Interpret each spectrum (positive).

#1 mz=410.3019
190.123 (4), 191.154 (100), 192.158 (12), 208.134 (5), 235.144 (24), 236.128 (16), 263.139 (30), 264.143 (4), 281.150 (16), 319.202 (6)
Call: Likely formula C22H36N2O4 ([M+NH4]+, ion C22H40N3O4+). (p = 0.84). Retention time: 332 s.
Peak formulas, by exact mass: 281.150 C14H21N2O4+ (C8H19N lost); 236.128 C13H18NO3+ (C9H22N2O lost); 235.144 C13H19N2O2+ (C9H21NO2 lost); 208.134 C12H18NO2+; 191.154 C12H19N2+; 190.123 C12H16NO+

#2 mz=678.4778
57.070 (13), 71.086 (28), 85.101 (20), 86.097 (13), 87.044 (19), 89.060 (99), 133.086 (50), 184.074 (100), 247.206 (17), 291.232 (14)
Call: Fragments with one fitting formula: 133.086 C6H13O3+, 89.060 C4H9O2+, 87.044 C4H7O2+, 86.097 C5H12N+, 85.101 C6H13+, 71.086 C5H11+, 57.070 C4H9+. Formula: undetermined. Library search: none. Retention time: 333 s.

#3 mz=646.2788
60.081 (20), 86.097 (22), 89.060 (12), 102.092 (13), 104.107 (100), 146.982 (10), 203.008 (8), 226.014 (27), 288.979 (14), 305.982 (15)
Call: Fragments with one fitting formula: 104.107 C5H14NO+, 102.092 C5H12NO+, 89.060 C4H9O2+, 86.097 C5H12N+, 60.081 C3H10N+. Formula: undetermined. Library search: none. Retention time: 334 s.

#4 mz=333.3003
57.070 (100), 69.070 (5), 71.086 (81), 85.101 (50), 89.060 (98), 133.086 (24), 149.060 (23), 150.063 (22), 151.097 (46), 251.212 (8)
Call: Tentatively 2-[2-(2-tridecoxyethoxy)ethoxy]ethanol, CCCCCCCCCCCCCOCCOCCOCCO or a related isomer (C19H40O4, [M+H]+). (p = 0.63). Retention time: 334 s.
Peak formulas, by exact mass: 151.097 C6H15O4+ (C13H26 lost); 85.101 C6H13+; 71.086 C5H11+; 69.070 C5H9+; 57.070 C4H9+
Chance of each structure for C19H40O4 [M+H]+: 2-[2-(2-tridecoxyethoxy)ethoxy]ethanol, CCCCCCCCCCCCCOCCOCCOCCO, p=0.63; 2-[2-[2-(11-methyldodecoxy)ethoxy]ethoxy]ethanol, CC(C)CCCCCCCCCCOCCOCCOCCO, p=0.04; not listed, p=0.33

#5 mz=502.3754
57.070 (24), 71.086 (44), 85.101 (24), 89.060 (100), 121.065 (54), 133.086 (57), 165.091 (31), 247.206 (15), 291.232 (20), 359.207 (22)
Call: Tentatively CCCCCCCCCc1ccc(OCCOCCOCCOCCOCCOCCO)cc1 or a related isomer (C27H48O7, [M+NH4]+). (p = 0.51). Retention time: 336 s.
Peak formulas, by exact mass: 359.207 C18H31O7+ (C9H21N lost); 247.206 C17H27O+; 165.091 C10H13O2+; 121.065 C8H9O+; 85.101 C6H13+; 71.086 C5H11+; 57.070 C4H9+
Chance of each structure for C27H48O7 [M+NH4]+: CCCCCCC(C)(C)c1ccc(OCCOCCOCCOCCOCCOCCO)cc1, p=0.21; CCCCCCCCCc1ccc(OCCOCCOCCOCCOCCOCCO)cc1, p=0.14; not listed, p=0.65

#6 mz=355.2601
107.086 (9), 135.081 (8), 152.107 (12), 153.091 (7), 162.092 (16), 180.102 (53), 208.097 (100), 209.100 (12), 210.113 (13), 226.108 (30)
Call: Likely formula C19H31NO4 ([M+NH4]+, ion C19H35N2O4+). (p = 0.78). Retention time: 337 s.
Peak formulas, by exact mass: 226.108 C11H16NO4+ (C8H19N lost); 210.113 C11H16NO3+ (C8H19NO lost); 180.102 C10H14NO2+ (C9H21NO2 lost); 162.092 C10H12NO+ (C9H23NO3 lost); 153.091 C9H13O2+; 152.107 C9H14NO+; 135.081 C9H11O+; 107.086 C8H11+

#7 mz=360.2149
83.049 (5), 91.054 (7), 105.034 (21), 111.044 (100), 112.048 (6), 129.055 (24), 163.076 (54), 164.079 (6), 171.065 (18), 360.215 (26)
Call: Likely formula C19H31NO4 ([M+Na]+, ion C19H31NNaO4+). This ion alone may not settle the call. (p = 0.84). Retention time: 338 s.
Peak formulas, by exact mass: 360.215 precursor; 171.065 C8H11O4+ (C11H20NNa lost); 163.076 C10H11O2+ (C9H20NNaO2 lost); 129.055 C6H9O3+; 111.044 C6H7O2+; 105.034 C7H5O+; 91.054 C7H7+; 83.049 C5H7O+

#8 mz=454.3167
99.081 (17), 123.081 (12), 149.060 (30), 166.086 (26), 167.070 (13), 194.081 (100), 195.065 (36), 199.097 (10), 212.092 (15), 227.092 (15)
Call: Fragments with one fitting formula: 123.081 C8H11O+, 99.081 C6H11O+. Formula: undetermined. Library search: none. Retention time: 339 s.

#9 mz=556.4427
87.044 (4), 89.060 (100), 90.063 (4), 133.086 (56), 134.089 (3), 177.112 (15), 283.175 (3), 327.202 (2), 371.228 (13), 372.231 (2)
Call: [M+NH4]+ of C28H58O9; probably Octaethylene glycol monododecyl ether, CCCCCCCCCCCCOCCOCCOCCOCCOCCOCCOCCOCCO or a near isomer. Class: Organooxygen compounds. (p = 0.74). Retention time: 340 s.
Peak formulas, by exact mass: 371.228 C16H35O9+ (C12H27N lost); 177.112 C8H17O4+; 133.086 C6H13O3+; 89.060 C4H9O2+; 87.044 C4H7O2+
Chance of each structure for C28H58O9 [M+NH4]+: Octaethylene glycol monododecyl ether, CCCCCCCCCCCCOCCOCCOCCOCCOCCOCCOCCOCCO, p=0.74; not listed, p=0.26

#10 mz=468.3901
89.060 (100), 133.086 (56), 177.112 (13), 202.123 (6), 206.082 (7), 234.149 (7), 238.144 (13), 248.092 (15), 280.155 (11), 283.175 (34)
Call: Likely formula C24H50O7 ([M+NH4]+, ion C24H54NO7+). (p = 0.79). Retention time: 340 s.
Peak formulas, by exact mass: 283.175 C12H27O7+ (C12H27N lost)
Chance of each structure for C24H50O7 [M+NH4]+: Hexaethylene glycol monododecyl ether, CCCCCCCCCCCCOCCOCCOCCOCCOCCOCCO, p=0.19; CCCCCCCCCCC(C)OCCOCCOCCOCCOCCOCCO (in silico), p=0.06; CCCCCCCC(CCCC)OCCOCCOCCOCCOCCOCCO, p=0.06; CCCCCCCCCC(CC)OCCOCCOCCOCCOCCOCCO (in silico), p=0.03; not listed, p=0.66

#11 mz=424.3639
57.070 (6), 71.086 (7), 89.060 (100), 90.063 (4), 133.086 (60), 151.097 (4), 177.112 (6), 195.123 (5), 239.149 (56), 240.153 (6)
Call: [M+NH4]+ of C22H46O6; probably Laureth-5, CCCCCCCCCCCCOCCOCCOCCOCCOCCO or a near isomer. (p = 0.78). Retention time: 341 s.
Peak formulas, by exact mass: 239.149 C10H23O6+ (C12H27N lost); 195.123 C8H19O5+; 151.097 C6H15O4+; 71.086 C5H11+; 57.070 C4H9+
Chance of each structure for C22H46O6 [M+NH4]+: Laureth-5, CCCCCCCCCCCCOCCOCCOCCOCCOCCO, p=0.49; CCCCCCCCCCC(C)OCCOCCOCCOCCOCCO, p=0.17; CCCCCCCCCC(CC)OCCOCCOCCOCCOCCO, p=0.09; CCCCCCCC(CCCC)OCCOCCOCCOCCOCCO, p=0.04; not listed, p=0.21

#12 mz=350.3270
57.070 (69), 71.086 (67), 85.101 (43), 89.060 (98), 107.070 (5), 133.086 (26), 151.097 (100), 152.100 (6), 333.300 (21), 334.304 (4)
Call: Tentatively 2-[2-(2-tridecoxyethoxy)ethoxy]ethanol, CCCCCCCCCCCCCOCCOCCOCCO or a related isomer (C19H40O4, [M+NH4]+). Class: Organooxygen compounds. (p = 0.59). Retention time: 343 s.
Peak formulas, by exact mass: 333.300 C19H41O4+ (NH3 lost); 151.097 C6H15O4+ (C13H29N lost); 107.070 C4H11O3+; 85.101 C6H13+; 71.086 C5H11+; 57.070 C4H9+
Chance of each structure for C19H40O4 [M+NH4]+: 2-[2-(2-tridecoxyethoxy)ethoxy]ethanol, CCCCCCCCCCCCCOCCOCCOCCO, p=0.59; 2-[2-[2-(11-methyldodecoxy)ethoxy]ethoxy]ethanol, CC(C)CCCCCCCCCCOCCOCCOCCO, p=0.07; not listed, p=0.34

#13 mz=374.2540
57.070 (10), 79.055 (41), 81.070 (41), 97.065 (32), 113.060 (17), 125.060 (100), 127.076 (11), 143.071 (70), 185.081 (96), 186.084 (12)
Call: Likely formula C19H32O6 ([M+NH4]+, ion C19H36NO6+). (p = 0.86). Retention time: 343 s.
Peak formulas, by exact mass: 185.081 C9H13O4+ (C10H23NO2 lost); 143.071 C7H11O3+; 127.076 C7H11O2+; 125.060 C7H9O2+; 113.060 C6H9O2+; 97.065 C6H9O+; 81.070 C6H9+; 79.055 C6H7+; 57.070 C4H9+

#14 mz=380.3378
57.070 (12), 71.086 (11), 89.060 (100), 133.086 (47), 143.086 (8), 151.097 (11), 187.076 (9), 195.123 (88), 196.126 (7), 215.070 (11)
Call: Tentatively 3,6,9,12-Tetraoxatetracosan-1-ol, CCCCCCCCCCCCOCCOCCOCCOCCO or a related isomer (C20H42O5, [M+NH4]+). (p = 0.68). Retention time: 343 s.
Peak formulas, by exact mass: 195.123 C8H19O5+ (C12H27N lost); 151.097 C6H15O4+; 71.086 C5H11+; 57.070 C4H9+
Chance of each structure for C20H42O5 [M+NH4]+: 3,6,9,12-Tetraoxatetracosan-1-ol, CCCCCCCCCCCCOCCOCCOCCOCCO, p=0.68; 2-[2-[2-(2-dodecan-2-yloxyethoxy)ethoxy]ethoxy]ethanol, CCCCCCCCCCC(C)OCCOCCOCCOCCO, p=0.09; 2-[2-[2-(2-dodecan-3-yloxyethoxy)ethoxy]ethoxy]ethanol, CCCCCCCCCC(CC)OCCOCCOCCOCCO, p=0.06; not listed, p=0.17

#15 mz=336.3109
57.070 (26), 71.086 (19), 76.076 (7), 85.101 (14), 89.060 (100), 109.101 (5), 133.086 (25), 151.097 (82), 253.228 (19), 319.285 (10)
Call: [M+NH4]+ of C18H38O4; probably Triethylene Glycol Monododecyl Ether, CCCCCCCCCCCCOCCOCCOCCO or a near isomer. Class: Organooxygen compounds. (p = 0.77). Retention time: 343 s.
Peak formulas, by exact mass: 319.285 C18H39O4+ (NH3 lost); 151.097 C6H15O4+ (C12H27N lost); 109.101 C8H13+; 85.101 C6H13+; 71.086 C5H11+; 57.070 C4H9+
Chance of each structure for C18H38O4 [M+NH4]+: Triethylene Glycol Monododecyl Ether, CCCCCCCCCCCCOCCOCCOCCO, p=0.77; 2-[2-[2-(10-methylundecoxy)ethoxy]ethoxy]ethanol, CC(C)CCCCCCCCCOCCOCCOCCO, p=0.03; not listed, p=0.20

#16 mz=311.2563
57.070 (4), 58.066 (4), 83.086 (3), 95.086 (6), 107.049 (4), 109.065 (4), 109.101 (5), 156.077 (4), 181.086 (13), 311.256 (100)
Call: Composition C17H36NaO3+; not identified further. This ion alone may not settle the call. Retention time: 343 s.

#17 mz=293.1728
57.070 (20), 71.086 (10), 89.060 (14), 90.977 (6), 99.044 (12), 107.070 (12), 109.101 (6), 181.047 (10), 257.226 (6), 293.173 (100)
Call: Tentative composition C15H26NaO4+. The call may need more than this one scan. (p = 0.63). Retention time: 344 s.
Peak formulas, by exact mass: 293.173 precursor; 181.047 C7H10NaO4+ (C8H16 lost); 109.101 C8H13+ (C7H13NaO4 lost); 107.070 C4H11O3+ (C11H15NaO lost); 99.044 C5H7O2+ (C10H19NaO2 lost); 71.086 C5H11+; 57.070 C4H9+

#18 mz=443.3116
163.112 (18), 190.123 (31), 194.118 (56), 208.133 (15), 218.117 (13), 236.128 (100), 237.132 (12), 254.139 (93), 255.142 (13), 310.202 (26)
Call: Fragments with one fitting formula: 163.112 C11H15O+. Tentative formulas, best first: C23H43N2O6+ (score 0.38, explains 83%). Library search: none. Retention time: 344 s.

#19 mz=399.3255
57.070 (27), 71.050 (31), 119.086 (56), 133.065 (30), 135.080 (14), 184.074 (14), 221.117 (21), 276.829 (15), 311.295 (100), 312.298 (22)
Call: Fragments with one fitting formula: 135.080 C9H11O+, 119.086 C9H11+, 71.050 C4H7O+, 57.070 C4H9+. Tentative formulas, best first: C27H43O2+ (score 0.38, explains 73%). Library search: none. Retention time: 345 s.

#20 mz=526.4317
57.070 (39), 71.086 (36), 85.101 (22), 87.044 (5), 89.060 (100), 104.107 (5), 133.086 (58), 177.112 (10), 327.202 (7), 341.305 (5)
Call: Tentatively CCCCCCCCCCCCCOCCOCCOCCOCCOCCOCCOCCO or a related isomer (C27H56O8, [M+NH4]+). (p = 0.68). Retention time: 348 s.
Peak formulas, by exact mass: 327.202 C14H31O8+ (C13H29N lost); 87.044 C4H7O2+; 85.101 C6H13+; 71.086 C5H11+; 57.070 C4H9+
Chance of each structure for C27H56O8 [M+NH4]+: CCCCCCCCCCCCCOCCOCCOCCOCCOCCOCCOCCO, p=0.68; CC(C)CCCCCCCCCCOCCOCCOCCOCCOCCOCCOCCO, p=0.04; not listed, p=0.28

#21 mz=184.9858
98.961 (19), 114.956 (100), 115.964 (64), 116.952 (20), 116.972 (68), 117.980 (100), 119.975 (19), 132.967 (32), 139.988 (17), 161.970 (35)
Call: Reads as inorganic or metal-containing ion. (p = 0.80). Retention time: 349 s.

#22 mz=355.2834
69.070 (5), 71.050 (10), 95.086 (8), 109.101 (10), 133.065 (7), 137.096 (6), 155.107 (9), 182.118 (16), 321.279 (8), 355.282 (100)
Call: Tentative composition C19H40NaO4+. This ion alone may not settle the call. (p = 0.57). Retention time: 350 s.
Peak formulas, by exact mass: 355.282 precursor; 155.107 C9H15O2+; 137.096 C9H13O+; 109.101 C8H13+; 95.086 C7H11+; 71.050 C4H7O+; 69.070 C5H9+

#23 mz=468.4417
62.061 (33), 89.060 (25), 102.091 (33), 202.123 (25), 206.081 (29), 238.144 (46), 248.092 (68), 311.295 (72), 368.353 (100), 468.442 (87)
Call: Tentative composition C29H58NO3+. (p = 0.80). Retention time: 351 s.
Peak formulas, by exact mass: 468.442 precursor; 368.353 C23H46NO2+ (C6H12O lost); 311.295 C20H39O2+ (C9H19NO lost); 102.091 C5H12NO+; 62.061 C2H8NO+
Chance of each structure for C29H57NO3 [M+H]+: CCCCCCCCCCCCCCCCCC(=O)OCCN1C(C)(C)CC(O)CC1(C)C, p=0.21; not listed, p=0.79

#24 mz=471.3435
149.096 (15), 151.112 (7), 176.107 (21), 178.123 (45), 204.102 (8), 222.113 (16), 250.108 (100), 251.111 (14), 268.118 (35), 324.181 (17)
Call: Fragments with one fitting formula: 151.112 C10H15O+, 149.096 C10H13O+. Tentative formulas, best first: C25H47N2O6+ (score 0.22, explains 67%). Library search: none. Retention time: 352 s.

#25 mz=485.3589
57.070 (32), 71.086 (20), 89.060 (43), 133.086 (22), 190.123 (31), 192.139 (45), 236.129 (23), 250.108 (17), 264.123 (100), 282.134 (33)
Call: Fragments with one fitting formula: 133.086 C6H13O3+, 89.060 C4H9O2+, 71.086 C5H11+, 57.070 C4H9+. Tentative formulas, best first: C26H49N2O6+ (score 0.38, explains 76%). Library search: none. Retention time: 354 s.

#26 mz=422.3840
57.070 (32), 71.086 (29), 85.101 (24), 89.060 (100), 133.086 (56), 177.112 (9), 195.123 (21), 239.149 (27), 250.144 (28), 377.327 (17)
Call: Tentatively 2-[2-[2-(2-pentadecoxyethoxy)ethoxy]ethoxy]ethanol, CCCCCCCCCCCCCCCOCCOCCOCCOCCO or a related isomer (C23H48O5, [M+NH4]+). Class: Organooxygen compounds. (p = 0.56). Retention time: 354 s.
Peak formulas, by exact mass: 377.327 C21H45O5+ (C2H7N lost); 195.123 C8H19O5+; 85.101 C6H13+; 71.086 C5H11+; 57.070 C4H9+
Chance of each structure for C23H48O5 [M+NH4]+: 2-[2-[2-(2-pentadecoxyethoxy)ethoxy]ethoxy]ethanol, CCCCCCCCCCCCCCCOCCOCCOCCOCCO, p=0.56; not listed, p=0.44

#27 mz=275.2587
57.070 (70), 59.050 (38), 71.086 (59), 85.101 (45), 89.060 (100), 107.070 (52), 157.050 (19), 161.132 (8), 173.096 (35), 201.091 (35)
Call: [M+H]+ of C16H34O3; probably 2-(2-dodecoxyethoxy)ethanol, CCCCCCCCCCCCOCCOCCO or a near isomer. Class: Organooxygen compounds. (p = 0.74). Retention time: 354 s.
Peak formulas, by exact mass: 107.070 C4H11O3+ (C12H24 lost); 85.101 C6H13+ (C10H22O3 lost); 71.086 C5H11+; 59.050 C3H7O+; 57.070 C4H9+
Chance of each structure for C16H34O3 [M+H]+: 2-(2-dodecoxyethoxy)ethanol, CCCCCCCCCCCCOCCOCCO, p=0.74; not listed, p=0.26

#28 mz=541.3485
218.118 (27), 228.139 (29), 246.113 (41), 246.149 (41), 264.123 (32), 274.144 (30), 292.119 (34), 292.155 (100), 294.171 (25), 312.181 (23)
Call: Likely formula C28H45NO8 ([M+NH4]+, ion C28H49N2O8+). (p = 0.74). Retention time: 355 s.
Peak formulas, by exact mass: 312.181 C16H26NO5+; 294.171 C16H24NO4+; 292.155 C16H22NO4+; 292.119 C15H18NO5+; 274.144 C16H20NO3+; 264.123 C14H18NO4+; 246.149 C15H20NO2+; 246.113 C14H16NO3+; 228.139 C15H18NO+; 218.118 C13H16NO2+

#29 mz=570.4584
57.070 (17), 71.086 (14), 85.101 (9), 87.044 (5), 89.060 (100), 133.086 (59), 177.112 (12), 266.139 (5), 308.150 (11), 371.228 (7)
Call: Tentatively CCCCCCCCCCCCCOCCOCCOCCOCCOCCOCCOCCOCCO or a related isomer (C29H60O9, [M+NH4]+). (p = 0.52). Retention time: 356 s.
Peak formulas, by exact mass: 371.228 C16H35O9+ (C13H29N lost); 177.112 C8H17O4+; 133.086 C6H13O3+; 89.060 C4H9O2+; 87.044 C4H7O2+; 85.101 C6H13+; 71.086 C5H11+; 57.070 C4H9+
Chance of each structure for C29H60O9 [M+NH4]+: CCCCCCCCCCCCCOCCOCCOCCOCCOCCOCCOCCOCCO, p=0.52; CC(C)CCCCCCCCCCOCCOCCOCCOCCOCCOCCOCCOCCO, p=0.05; CCCCCCCCCCCC(C)OCCOCCOCCOCCOCCOCCOCCOCCO, p=0.04; not listed, p=0.39

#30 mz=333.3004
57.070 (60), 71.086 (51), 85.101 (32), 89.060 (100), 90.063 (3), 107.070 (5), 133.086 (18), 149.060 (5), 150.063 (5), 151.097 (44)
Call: Tentatively 2-[2-(2-tridecoxyethoxy)ethoxy]ethanol, CCCCCCCCCCCCCOCCOCCOCCO or a related isomer (C19H40O4, [M+H]+). Class: Organooxygen compounds. (p = 0.65). Retention time: 356 s.
Peak formulas, by exact mass: 151.097 C6H15O4+ (C13H26 lost); 107.070 C4H11O3+; 85.101 C6H13+; 71.086 C5H11+; 57.070 C4H9+
Chance of each structure for C19H40O4 [M+H]+: 2-[2-(2-tridecoxyethoxy)ethoxy]ethanol, CCCCCCCCCCCCCOCCOCCOCCO, p=0.65; 2-[2-[2-(11-methyldodecoxy)ethoxy]ethoxy]ethanol, CC(C)CCCCCCCCCCOCCOCCOCCO, p=0.04; not listed, p=0.31

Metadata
Organism or sample type: Mus musculus
Mass spectrometer: Q Exactive
Method: C18 positive mode DDA Q Exactive
Title: Maternal Infant Mouse Antibiotics
Tags: antibiotics, milk
MassIVE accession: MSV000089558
